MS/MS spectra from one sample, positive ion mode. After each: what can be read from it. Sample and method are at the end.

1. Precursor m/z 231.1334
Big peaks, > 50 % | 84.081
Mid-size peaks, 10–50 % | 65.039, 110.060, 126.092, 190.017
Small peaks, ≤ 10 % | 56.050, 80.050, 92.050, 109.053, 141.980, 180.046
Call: Likely N,N'-Diacetyl-lysine, CC(=O)NCCCCC(NC(C)=O)C(=O)O (C10H18N2O4, [M+H]+). Likely class: Carboxylic acids and derivatives. Retention time: 2.4 min. Energy setting: 53.
Peak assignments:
126.092: C7H12NO+ (loss of C3H7NO3)
110.060: C6H8NO+ (loss of C4H11NO3)
92.050: C6H6N+ (loss of C4H13NO4)
84.081: C5H10N+ (loss of C5H9NO4)
80.050: C5H6N+ (loss of C5H13NO4)
65.039: C5H5+ (loss of C5H14N2O4)
56.050: C3H6N+ (loss of C7H13NO4)
Ranked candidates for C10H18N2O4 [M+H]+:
N,N'-Diacetyl-lysine, CC(=O)NCCCCC(NC(C)=O)C(=O)O: 75%
none of these: 25%

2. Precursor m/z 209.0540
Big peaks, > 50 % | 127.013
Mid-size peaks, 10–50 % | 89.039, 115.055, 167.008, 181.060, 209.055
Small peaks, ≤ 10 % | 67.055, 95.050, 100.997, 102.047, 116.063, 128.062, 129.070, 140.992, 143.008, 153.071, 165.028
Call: The ion is C12H12ClO+. The selected precursor is its M+2 isotope peak. Retention time: 2.5 min. Energy setting: 53.

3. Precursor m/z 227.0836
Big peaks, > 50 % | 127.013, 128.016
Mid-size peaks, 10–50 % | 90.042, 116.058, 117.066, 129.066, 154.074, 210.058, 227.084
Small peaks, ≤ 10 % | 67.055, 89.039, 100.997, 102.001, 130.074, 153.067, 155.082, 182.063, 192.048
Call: Probably not a sample metabolite as such: iron adduct ion, FeC9H19N2O+. A better scan would help confirm this. Retention time: 2.5 min. Energy setting: 53.

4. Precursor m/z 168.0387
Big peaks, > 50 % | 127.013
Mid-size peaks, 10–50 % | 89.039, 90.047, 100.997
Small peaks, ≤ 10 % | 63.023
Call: The ion is C9H9ClN+. The selected precursor is its M+2 isotope peak. Retention time: 2.5 min. Energy setting: 53.

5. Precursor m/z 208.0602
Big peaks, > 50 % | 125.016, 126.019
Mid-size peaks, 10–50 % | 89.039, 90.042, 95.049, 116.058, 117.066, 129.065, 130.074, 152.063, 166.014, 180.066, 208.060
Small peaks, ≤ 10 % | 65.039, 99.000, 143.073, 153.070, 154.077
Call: The ion is C12H12ClO+. The selected precursor is its M+1 isotope peak. Retention time: 2.5 min. Energy setting: 53.

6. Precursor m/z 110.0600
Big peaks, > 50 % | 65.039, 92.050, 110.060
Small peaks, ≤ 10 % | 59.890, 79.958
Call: C6H8NO+; most likely C6H7NO as [M+H]+. No structure assigned. Retention time: 2.5 min. Energy setting: 53.
Peak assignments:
110.060: C6H8NO+ (precursor)
92.050: C6H6N+ (loss of H2O)
65.039: C5H5+ (loss of CH3NO)
Ranked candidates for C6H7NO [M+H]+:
2-aminophenol, Nc1ccccc1O: 17%
none of these: 83%

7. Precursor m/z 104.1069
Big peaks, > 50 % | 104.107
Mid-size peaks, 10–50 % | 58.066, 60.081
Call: [M]+ of C5H14NO; a weak lead is Choline, C[N+](C)(C)CCO or something close to it. Likely class: Organonitrogen compounds. Retention time: 2.5 min. Energy setting: 53.
Peak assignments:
104.107: C5H14NO+ (precursor)
60.081: C3H10N+ (loss of C2H4O)
58.066: C3H8N+ (loss of C2H6O)
Ranked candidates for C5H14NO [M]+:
Choline, C[N+](C)(C)CCO: 47%
none of these: 53%

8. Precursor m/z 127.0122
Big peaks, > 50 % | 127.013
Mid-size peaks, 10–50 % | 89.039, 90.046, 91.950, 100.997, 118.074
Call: The ion is C7H6Cl+. The selected precursor is its M+2 isotope peak. Retention time: 2.5 min. Energy setting: 53.

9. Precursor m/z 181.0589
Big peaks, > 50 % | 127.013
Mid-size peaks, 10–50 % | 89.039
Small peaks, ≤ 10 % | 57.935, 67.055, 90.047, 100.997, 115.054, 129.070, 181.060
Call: The ion is C11H12Cl+. The selected precursor is its M+2 isotope peak. Retention time: 2.5 min. Energy setting: 53.

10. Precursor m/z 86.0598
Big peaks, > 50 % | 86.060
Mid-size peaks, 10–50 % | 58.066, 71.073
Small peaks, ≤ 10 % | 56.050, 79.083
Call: C4H8NO+; most likely C4H7NO as [M+H]+. No structure assigned. Retention time: 2.5 min. Energy setting: 53.

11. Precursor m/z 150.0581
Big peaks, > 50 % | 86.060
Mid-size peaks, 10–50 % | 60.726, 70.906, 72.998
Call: The ion is C5H12NO2S+. Retention time: 2.5 min. Energy setting: 53.
Peak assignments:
86.060: C4H8NO+ (loss of CH4OS)

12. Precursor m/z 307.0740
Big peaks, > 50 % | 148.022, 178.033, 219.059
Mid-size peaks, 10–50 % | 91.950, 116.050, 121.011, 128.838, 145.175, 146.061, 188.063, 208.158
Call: Tentative composition C14H15N2O4S+. A better scan would help confirm this. Retention time: 2.6 min. Energy setting: 53.
Peak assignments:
219.059: C11H11N2OS+ (loss of C3H4O3)
178.033: C9H8NOS+ (loss of C5H7NO3)
148.022: C8H6NS+ (loss of C6H9NO4)
146.061: C9H8NO+ (loss of C5H7NO3S)
121.011: C7H5S+ (loss of C7H10N2O4)
116.050: C8H6N+ (loss of C6H9NO4S)

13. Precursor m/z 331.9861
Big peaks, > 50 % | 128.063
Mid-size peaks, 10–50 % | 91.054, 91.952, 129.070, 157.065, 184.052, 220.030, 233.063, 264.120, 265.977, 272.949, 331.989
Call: No confident formula. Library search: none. Retention time: 2.6 min. Energy setting: 53.

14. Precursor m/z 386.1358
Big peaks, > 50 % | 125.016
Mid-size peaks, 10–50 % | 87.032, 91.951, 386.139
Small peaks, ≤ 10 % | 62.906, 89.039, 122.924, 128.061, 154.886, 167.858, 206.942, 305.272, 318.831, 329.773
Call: Tentative formulas, best first: C18H25ClNO6+ (score 0.12, explains 35%). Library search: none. Retention time: 2.6 min. Energy setting: 53.

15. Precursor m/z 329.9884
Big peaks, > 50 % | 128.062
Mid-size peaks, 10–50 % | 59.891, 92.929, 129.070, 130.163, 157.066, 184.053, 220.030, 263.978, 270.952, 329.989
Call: Tentative formulas, best first: C12H14BrNO3P+ (score 0.17, explains 70%). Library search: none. Retention time: 2.6 min. Energy setting: 53.

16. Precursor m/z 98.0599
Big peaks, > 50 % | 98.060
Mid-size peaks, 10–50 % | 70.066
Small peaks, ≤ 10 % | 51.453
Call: The ion is C5H8NO+. A better scan would help confirm this. Retention time: 2.6 min. Energy setting: 53.
Peak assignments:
98.060: C5H8NO+ (precursor)
70.066: C4H8N+ (loss of CO)
Ranked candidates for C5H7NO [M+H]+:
2,4-Dimethyloxazole, Cc1coc(C)n1: 42%
none of these: 58%

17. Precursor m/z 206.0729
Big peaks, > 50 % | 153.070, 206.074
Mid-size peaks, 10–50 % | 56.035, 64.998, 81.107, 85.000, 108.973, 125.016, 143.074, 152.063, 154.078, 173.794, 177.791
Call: The ion is C12H13ClN+. Another ion of the same compound would help confirm this. Much of the strong signal is not assigned to this ion. Retention time: 2.6 min. Energy setting: 53.

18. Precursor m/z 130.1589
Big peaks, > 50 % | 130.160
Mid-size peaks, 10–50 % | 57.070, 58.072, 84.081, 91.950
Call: The ion is C8H20N+. The spectrum may be mixed. Retention time: 2.6 min. Energy setting: 53.

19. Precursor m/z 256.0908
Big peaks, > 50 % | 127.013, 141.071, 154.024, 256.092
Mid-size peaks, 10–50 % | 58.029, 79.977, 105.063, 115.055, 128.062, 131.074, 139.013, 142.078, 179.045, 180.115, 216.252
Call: The ion is C13H17ClNO2+. The selected precursor is its M+2 isotope peak. Retention time: 2.6 min. Energy setting: 53.

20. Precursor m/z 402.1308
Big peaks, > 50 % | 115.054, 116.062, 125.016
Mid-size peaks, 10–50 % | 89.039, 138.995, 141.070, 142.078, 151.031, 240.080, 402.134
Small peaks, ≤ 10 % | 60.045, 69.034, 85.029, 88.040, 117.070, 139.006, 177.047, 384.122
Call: Mass differences fit C6H10O5 to 240.080. Tentative formulas, best first: C17H25NO8P+ (score 0.79, explains 97%); C18H25ClNO7+ (score 0.20, explains 97%). The first would be C17H24NO8P as [M+H]+. Assuming C17H25NO8P+: assigned ions: 384.122 C17H23NO7P+, 240.080 C11H15NO3P+, 141.070 C11H9+, 117.070 C9H9+, 115.054 C9H7+, 89.039 C7H5+, 88.040 C3H6NO2+, 85.029 C4H5O2+, 69.034 C4H5O+, 60.045 C2H6NO+. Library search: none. Retention time: 2.6 min. Energy setting: 53.

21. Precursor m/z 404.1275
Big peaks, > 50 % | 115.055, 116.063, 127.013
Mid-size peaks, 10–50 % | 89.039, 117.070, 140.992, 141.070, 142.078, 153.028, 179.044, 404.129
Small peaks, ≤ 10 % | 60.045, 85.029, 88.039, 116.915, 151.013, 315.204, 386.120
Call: No confident formula. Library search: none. Retention time: 2.6 min. Energy setting: 53.

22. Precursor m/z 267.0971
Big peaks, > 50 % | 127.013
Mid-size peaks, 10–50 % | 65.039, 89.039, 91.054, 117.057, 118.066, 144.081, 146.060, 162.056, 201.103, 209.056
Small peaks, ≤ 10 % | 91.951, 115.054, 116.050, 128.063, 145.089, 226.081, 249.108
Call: No confident formula. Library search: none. The spectrum may be mixed. Retention time: 2.6 min. Energy setting: 53.

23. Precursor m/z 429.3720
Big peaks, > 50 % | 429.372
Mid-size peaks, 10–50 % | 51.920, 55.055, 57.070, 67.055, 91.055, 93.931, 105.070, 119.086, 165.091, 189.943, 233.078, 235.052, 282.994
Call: Tentative composition C29H49O2+. Retention time: 2.7 min. Energy setting: 53.
Peak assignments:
429.372: C29H49O2+ (precursor)
165.091: C10H13O2+
119.086: C9H11+
105.070: C8H9+
91.055: C7H7+
67.055: C5H7+
57.070: C4H9+
55.055: C4H7+

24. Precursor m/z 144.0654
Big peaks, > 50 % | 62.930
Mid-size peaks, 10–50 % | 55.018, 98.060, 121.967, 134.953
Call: Tentative composition C6H10NO3+. A better scan would help confirm this. Much of the strong signal is not assigned to this ion. Retention time: 2.7 min. Energy setting: 53.

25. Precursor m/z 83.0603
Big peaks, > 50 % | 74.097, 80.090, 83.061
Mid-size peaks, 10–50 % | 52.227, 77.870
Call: The ion is C4H7N2+. A better scan would help confirm this. Much of the strong signal is not assigned to this ion. Retention time: 2.7 min. Energy setting: 53.

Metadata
Source: Rattus norvegicus
Acquired on: Thermo Q Exactive Orbitrap
Run details: time: 3 weeks treatment; health: control (group housed); treatment: vehicle (saline); material: serum; group: Control; chromatography: HILIC; SeQuant ZIC-HILIC (150 x 2.1mm,5um)
Data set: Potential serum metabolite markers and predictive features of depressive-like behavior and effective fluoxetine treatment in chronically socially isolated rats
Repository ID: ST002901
